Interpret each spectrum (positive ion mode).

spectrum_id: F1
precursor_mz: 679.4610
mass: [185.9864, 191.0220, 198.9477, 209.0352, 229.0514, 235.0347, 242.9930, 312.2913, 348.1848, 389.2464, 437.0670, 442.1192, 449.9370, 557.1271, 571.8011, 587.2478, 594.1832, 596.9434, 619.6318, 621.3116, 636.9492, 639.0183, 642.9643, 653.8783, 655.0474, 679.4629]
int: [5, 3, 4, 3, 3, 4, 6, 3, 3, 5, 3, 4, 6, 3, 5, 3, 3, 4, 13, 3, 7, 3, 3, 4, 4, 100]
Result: Tentative composition C33H68NaO12+. Another ion of the same compound would help confirm this. Observed at 5.3 min.

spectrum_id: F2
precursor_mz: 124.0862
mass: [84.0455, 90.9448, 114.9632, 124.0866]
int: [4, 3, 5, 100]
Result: Tentative composition C6H10N3+. This scan alone may not settle the call. Observed at 5.5 min.

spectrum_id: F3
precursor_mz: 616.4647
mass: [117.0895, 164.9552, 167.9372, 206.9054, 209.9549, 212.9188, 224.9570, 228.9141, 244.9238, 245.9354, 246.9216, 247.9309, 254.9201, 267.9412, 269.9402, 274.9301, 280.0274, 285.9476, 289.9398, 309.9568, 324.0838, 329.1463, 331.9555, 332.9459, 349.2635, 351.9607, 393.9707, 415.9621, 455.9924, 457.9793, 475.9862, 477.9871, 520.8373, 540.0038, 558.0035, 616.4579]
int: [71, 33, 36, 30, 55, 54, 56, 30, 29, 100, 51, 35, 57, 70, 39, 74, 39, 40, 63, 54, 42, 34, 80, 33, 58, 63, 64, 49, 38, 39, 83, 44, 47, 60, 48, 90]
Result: Tentative composition C30H66NO11+. This scan alone may not settle the call. Much of the strong signal is not assigned to this ion. Observed at 5.1 min.

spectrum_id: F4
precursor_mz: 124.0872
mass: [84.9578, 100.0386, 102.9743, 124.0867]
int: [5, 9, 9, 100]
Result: Tentative composition C6H10N3+. Observed at 5.0 min.

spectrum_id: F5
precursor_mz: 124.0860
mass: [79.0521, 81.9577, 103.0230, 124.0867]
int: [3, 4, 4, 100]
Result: Tentative composition C6H10N3+. This scan alone may not settle the call. Observed at 5.3 min.

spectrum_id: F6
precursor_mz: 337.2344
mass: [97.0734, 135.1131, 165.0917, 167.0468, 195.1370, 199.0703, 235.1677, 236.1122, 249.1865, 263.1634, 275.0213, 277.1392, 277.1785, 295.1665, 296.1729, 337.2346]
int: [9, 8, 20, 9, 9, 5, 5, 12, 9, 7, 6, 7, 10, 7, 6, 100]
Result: Tentative composition C18H34NaO4+. Observed at 5.6 min.

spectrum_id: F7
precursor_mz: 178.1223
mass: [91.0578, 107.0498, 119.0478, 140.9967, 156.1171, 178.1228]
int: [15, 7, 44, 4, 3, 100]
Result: The ion is C11H16NO+. This scan alone may not settle the call. Observed at 1.9 min.

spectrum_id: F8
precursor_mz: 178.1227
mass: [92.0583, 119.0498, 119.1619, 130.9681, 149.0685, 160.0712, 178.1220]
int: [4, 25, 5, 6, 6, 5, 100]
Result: Tentative composition C11H16NO+. Observed at 2.0 min.

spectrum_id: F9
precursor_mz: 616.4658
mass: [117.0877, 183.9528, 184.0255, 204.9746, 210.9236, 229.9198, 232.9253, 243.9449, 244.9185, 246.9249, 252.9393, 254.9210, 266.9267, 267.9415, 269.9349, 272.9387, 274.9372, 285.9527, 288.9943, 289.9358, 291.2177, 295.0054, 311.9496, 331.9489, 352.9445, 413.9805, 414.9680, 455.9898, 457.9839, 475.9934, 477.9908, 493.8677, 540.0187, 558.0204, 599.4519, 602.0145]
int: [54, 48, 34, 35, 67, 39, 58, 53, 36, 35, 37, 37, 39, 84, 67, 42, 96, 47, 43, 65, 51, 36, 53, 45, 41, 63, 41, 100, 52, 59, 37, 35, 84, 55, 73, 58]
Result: Tentative composition C30H66NO11+. This scan alone may not settle the call. Much of the strong signal is not assigned to this ion. Observed at 5.1 min.

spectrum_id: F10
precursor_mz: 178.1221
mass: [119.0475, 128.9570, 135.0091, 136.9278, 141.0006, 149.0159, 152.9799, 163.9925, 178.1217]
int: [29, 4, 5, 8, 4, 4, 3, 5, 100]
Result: The ion is C11H16NO+. This scan alone may not settle the call. Observed at 5.2 min.

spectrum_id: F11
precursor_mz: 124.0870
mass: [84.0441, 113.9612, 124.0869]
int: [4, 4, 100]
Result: Tentative composition C6H10N3+. This scan alone may not settle the call. Observed at 5.0 min.

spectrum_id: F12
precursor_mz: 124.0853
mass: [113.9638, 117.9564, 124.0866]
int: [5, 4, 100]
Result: Tentative composition C6H10N3+. Observed at 5.2 min.

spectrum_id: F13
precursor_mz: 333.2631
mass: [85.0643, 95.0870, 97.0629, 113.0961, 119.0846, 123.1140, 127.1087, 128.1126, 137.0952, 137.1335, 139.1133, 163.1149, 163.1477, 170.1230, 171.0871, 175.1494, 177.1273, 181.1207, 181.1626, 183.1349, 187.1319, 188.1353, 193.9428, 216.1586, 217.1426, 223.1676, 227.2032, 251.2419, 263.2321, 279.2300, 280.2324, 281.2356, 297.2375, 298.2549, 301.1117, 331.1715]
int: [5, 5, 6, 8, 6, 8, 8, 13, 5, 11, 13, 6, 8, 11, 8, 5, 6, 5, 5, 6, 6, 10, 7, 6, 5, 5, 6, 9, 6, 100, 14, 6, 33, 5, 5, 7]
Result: Ion C18H37O5+, likely [M+H]+ of C18H36O5; structure open. Likely class: Fatty Acyls. Observed at 4.9 min.
Candidates for C18H36O5 [M+H]+, with the chance of each: 9,10,13-trihydroxystearic acid, CCCCCC(O)CCC(O)C(O)CCCCCCCC(=O)O, p=6% | 9,10,12-trihydroxyoctadecanoic acid, CCCCCCC(O)CC(O)C(O)CCCCCCCC(=O)O, p=4% | Isophloionolic acid, O=C(O)CCCCCCCC(O)C(O)CCCCCCCCO, p=4% | something else, p=86%
Peaks: 85.0643 C5H9O+ | 113.0961 C7H13O+ | 119.0846 C9H11+ | 137.0952 C9H13O+ (C9H24O4 lost) | 163.1477 C12H19+ (C6H18O5 lost) | 177.1273 C12H17O+ (C6H20O4 lost) | 187.1319 C10H19O3+ (C8H18O2 lost) | 217.1426 C11H21O4+ (C7H16O lost) | 279.2300 C18H31O2+ (3 H2O lost)

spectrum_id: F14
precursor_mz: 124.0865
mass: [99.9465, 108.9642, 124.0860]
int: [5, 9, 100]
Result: Tentative composition C6H10N3+. This scan alone may not settle the call. Observed at 4.9 min.

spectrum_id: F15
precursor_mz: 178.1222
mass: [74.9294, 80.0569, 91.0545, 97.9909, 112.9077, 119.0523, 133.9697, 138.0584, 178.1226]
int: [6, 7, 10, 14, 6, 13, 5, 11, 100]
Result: The ion is C11H16NO+. Observed at 5.0 min.

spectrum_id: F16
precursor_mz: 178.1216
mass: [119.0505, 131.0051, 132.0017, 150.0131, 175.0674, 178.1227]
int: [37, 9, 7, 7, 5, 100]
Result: The ion is C11H16NO+. This scan alone may not settle the call. Observed at 3.0 min.

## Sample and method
Instrument: maXis
Study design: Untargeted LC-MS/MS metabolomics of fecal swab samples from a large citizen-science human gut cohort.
Sample: run type: blank
Study: AmericanGut3K dataset
